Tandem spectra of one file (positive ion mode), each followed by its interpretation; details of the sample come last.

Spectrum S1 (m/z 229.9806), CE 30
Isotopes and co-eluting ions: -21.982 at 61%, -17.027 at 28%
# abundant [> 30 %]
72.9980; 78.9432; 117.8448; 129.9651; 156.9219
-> Likely inorganic or metal-containing ion. (p = 0.65). Retention 23 s.

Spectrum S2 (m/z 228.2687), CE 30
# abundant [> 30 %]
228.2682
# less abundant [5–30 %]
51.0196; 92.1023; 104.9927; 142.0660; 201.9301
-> Ion formula probably C15H34N+. The spectrum may be mixed. Retention 50 s.

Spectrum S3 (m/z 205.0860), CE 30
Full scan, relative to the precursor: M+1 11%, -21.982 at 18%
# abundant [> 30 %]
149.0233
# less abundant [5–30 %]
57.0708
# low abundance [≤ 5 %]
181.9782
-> Ion formula C12H13O3+; adduct and structure open. Likely class: Benzene and substituted derivatives. (p = 0.99). Retention 82 s.
Candidates for C12H14O4 [M+H-H2O]+, with the chance of each: 30% Diethyl phthalate, CCOC(=O)c1ccccc1C(=O)OCC; 8% Monobutyl phthalate, CCCCOC(=O)c1ccccc1C(=O)O; 62% not listed
Annotated peaks: 149.0233 C8H5O3+ loss of C4H8; 57.0708 C4H9+

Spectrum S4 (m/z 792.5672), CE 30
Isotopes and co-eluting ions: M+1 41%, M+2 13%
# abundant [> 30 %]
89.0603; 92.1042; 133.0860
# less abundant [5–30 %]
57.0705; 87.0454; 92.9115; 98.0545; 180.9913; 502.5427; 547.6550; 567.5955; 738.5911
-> Ion formula probably C38H82NO15+. Retention 69 s.

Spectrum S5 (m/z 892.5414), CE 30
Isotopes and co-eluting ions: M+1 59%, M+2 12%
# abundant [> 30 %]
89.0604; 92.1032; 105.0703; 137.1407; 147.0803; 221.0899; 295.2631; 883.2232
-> Ion formula probably C48H78NO14+. (p = 0.74). Retention 73 s.
Annotated peaks: 295.2631 C19H35O2+; 147.0803 C10H11O+; 105.0703 C8H9+

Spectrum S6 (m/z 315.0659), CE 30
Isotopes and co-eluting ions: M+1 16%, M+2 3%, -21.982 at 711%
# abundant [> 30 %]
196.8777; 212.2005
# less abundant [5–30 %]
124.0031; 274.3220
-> Ion formula C15H16NaO4S+; adduct and structure open. This ion alone may not settle the call. Retention 27 s.

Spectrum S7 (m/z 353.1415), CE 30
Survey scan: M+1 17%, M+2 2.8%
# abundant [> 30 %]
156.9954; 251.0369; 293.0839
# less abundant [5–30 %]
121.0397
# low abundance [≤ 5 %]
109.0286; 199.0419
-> Tentative formulas, best first: C20H22N2O2P+ 0.25. Retention 27 s.

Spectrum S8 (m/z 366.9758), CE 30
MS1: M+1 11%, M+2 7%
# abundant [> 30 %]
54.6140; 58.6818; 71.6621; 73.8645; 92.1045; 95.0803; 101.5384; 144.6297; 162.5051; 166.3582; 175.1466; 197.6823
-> Probably not a sample metabolite as such: salt cluster ion, C6H12O10PNa4+. A better scan would help confirm this. (p = 0.84). Retention 50 s.

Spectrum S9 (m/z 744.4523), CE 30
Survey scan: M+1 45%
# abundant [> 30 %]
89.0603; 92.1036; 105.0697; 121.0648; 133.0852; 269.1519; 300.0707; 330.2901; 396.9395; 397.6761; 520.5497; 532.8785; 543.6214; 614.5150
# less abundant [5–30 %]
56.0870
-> Small ions: 105.0697 C8H9+, 89.0603 C4H9O2+. Retention 37 s.

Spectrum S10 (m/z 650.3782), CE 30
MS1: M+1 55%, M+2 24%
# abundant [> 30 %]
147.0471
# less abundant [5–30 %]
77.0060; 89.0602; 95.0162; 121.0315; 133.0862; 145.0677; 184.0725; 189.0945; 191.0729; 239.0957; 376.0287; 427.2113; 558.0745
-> Small ions: 133.0862 C6H13O3+, 89.0602 C4H9O2+. Retention 98 s.

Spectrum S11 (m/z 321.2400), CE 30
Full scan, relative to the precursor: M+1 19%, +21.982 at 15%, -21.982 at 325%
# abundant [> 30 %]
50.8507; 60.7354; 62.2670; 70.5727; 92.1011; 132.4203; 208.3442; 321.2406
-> Ion formula C18H34NaO3+; adduct and structure open. This ion alone may not settle the call. Some main peaks are unassigned, so the spectrum may be mixed. Retention 89 s.

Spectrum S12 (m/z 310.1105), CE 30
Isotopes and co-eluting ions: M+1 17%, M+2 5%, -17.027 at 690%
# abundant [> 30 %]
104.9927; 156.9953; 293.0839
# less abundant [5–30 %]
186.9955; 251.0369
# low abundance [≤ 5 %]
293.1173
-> [M+NH4]+ of C15H16O4S; best candidate, uncertain: 4-((4-Isopropoxyphenyl)sulfonyl)phenol, CC(C)Oc1ccc(S(=O)(=O)c2ccc(O)cc2)cc1. Likely class: Benzene and substituted derivatives. (p = 0.59). Retention 27 s.
Candidates for C15H16O4S [M+NH4]+, with the chance of each: 59% 4-((4-Isopropoxyphenyl)sulfonyl)phenol, CC(C)Oc1ccc(S(=O)(=O)c2ccc(O)cc2)cc1; 41% not listed
Annotated peaks: 293.0839 C15H17O4S+ loss of NH3; 251.0369 C12H11O4S+ loss of C3H9N; 156.9953 C6H5O3S+

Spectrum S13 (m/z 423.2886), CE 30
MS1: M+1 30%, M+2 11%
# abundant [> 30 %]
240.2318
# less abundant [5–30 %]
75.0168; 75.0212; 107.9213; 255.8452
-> Likely CCCCCCCCCCCC(=O)NCCC[N+](C)(C)CC(O)CS(=O)(=O)[O-] or a close isomer (C20H42N2O5S, [M+H]+). Likely class: Fatty Acyls. (p = 0.70). Retention 46 s.
Candidates for C20H42N2O5S [M+H]+, with the chance of each: 70% CCCCCCCCCCCC(=O)NCCC[N+](C)(C)CC(O)CS(=O)(=O)[O-]; 30% not listed
Annotated peaks: 240.2318 C15H30NO+

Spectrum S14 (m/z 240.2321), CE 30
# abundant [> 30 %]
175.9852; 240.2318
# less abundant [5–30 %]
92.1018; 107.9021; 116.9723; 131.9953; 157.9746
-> Ion formula probably C15H30NO+. Possibly formed in the source. The spectrum may be mixed. Retention 55 s.

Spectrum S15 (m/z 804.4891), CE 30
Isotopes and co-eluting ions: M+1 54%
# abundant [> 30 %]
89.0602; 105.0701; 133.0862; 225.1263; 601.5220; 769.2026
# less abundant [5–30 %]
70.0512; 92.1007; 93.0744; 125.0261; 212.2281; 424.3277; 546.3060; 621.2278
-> Ion formula probably C44H70NO12+. (p = 0.60). Retention 76 s.
Candidates for C44H69NO12 [M+H]+, with the chance of each: 34% Antibiotic X-14667A, COC(C(C)C(=O)O)C(C)C1OC2(CCC(C)(C3CCC(C)(C4OC(C5OC(O)(COC(=O)NCCc6ccccc6)C(C)CC5C)CC4C)O3)O2)CC(O)C1C; 8% COC(C(C)C(=O)O)C(C)C1OC2(CCC(C)(C3CCC(C)(C4OC(C5OC(O)(COC(=O)NC(C)c6ccccc6)C(C)CC5C)CC4C)O3)O2)CC(O)C1C; 6% COC(C(C)C(=O)O)C(C)C1OC2(CCC(C)(C3CCC(C)(C4OC(C5OC(O)(COC(=O)NCc6ccc(C)cc6)C(C)CC5C)CC4C)O3)O2)CC(O)C1C; 5% CCC1(C2OC(C3OC(O)(COC(=O)Nc4ccc(C)cc4)C(C)CC3C)CC2C)CCC(C2(C)CCC3(CC(O)C(C)C(C(C)C(OC)C(C)C(=O)O)O3)O2)O1; 47% not listed
Annotated peaks: 546.3060 C30H44NO8+; 424.3277 C21H46NO7+; 105.0701 C8H9+

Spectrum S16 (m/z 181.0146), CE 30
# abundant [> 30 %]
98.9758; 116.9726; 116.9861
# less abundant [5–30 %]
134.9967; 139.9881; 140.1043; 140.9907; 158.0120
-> Likely inorganic or metal-containing ion. (p = 0.80) The spectrum may be mixed. Retention 55 s.

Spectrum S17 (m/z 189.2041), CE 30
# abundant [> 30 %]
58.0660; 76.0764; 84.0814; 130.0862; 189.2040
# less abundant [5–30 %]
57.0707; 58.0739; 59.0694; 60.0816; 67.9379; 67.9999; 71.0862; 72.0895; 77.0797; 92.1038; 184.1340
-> Unassigned. The spectrum may be mixed. Retention 29 s.

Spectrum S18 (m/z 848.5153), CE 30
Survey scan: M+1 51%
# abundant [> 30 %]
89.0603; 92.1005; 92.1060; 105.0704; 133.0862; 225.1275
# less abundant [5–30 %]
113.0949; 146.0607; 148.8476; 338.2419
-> Ion formula probably C46H74NO13+. (p = 0.51). Retention 76 s.
Annotated peaks: 225.1275 C16H17O+; 105.0704 C8H9+

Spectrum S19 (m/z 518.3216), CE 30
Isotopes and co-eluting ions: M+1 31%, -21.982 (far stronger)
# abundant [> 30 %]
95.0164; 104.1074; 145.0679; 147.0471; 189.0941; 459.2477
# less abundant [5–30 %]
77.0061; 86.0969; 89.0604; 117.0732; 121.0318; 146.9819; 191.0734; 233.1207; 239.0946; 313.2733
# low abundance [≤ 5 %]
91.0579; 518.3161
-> Ion formula C24H50NNaO7P+; adduct and structure open. Some main peaks are unassigned, so the spectrum may be mixed. Retention 102 s.

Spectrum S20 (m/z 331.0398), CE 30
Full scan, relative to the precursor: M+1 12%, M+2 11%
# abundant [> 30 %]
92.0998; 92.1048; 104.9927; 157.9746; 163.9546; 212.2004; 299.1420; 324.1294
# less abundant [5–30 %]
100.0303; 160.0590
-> Ion formula C15H16KO4S+; adduct and structure open. This ion alone may not settle the call. Some main peaks are unassigned, so the spectrum may be mixed. Retention 27 s.

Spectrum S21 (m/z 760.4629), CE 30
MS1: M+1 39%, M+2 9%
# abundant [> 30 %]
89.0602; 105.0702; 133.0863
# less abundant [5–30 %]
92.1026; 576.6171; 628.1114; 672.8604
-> Small ions: 133.0863 C6H13O3+, 105.0702 C8H9+, 89.0602 C4H9O2+. Retention 77 s.

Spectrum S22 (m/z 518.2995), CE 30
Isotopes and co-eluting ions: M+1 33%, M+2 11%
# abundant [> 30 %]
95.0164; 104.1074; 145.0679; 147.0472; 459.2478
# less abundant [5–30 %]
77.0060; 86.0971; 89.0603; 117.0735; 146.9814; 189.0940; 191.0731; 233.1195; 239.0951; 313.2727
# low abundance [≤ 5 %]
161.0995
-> Small ions: 104.1074 C5H14NO+, 89.0603 C4H9O2+, 86.0971 C5H12N+. Retention 103 s.

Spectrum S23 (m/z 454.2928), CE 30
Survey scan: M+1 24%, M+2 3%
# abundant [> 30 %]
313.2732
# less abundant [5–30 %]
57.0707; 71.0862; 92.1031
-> Ion formula C21H45NO7P+; adduct and structure open. Retention 102 s.

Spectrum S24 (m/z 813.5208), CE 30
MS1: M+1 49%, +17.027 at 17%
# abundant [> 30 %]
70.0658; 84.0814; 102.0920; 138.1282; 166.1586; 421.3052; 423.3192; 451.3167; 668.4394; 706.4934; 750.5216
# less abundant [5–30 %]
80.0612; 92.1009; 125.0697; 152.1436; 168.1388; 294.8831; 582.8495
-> Small ions: 168.1388 C10H18NO+, 152.1436 C10H18N+, 138.1282 C9H16N+, 102.0920 C5H12NO+, 84.0814 C5H10N+, 70.0658 C4H8N+. Retention 103 s.

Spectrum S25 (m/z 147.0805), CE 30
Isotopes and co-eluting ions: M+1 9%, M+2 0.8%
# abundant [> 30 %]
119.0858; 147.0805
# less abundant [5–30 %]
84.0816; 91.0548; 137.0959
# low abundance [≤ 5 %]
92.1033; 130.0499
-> Ion formula probably C10H11O+. This spectrum alone may not be enough to confirm it. (p = 0.84). Retention 64 s.
Candidates for C10H12O2 [M+H-H2O]+, with the chance of each: 26% 2,4,6-trimethylbenzoic acid, Cc1cc(C)c(C(=O)O)c(C)c1; 74% not listed
Annotated peaks: 147.0805 precursor; 119.0858 C9H11+ loss of CO; 91.0548 C7H7+ loss of C3H4O

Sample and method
Organism or sample type: Homo sapiens
MS platform: Thermo Q Exactive Orbitrap
Study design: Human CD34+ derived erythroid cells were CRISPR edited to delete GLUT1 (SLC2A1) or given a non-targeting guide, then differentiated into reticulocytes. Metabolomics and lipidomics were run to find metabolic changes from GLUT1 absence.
Method: lipidomics, positive mode
Material: cultured CD34+-derived reticulocytes
Extract: MeOH:MeCN:H2O (5:3:2)
Study: Complete absence of GLUT1 does not impair human terminal erythroid differentiation
Accession: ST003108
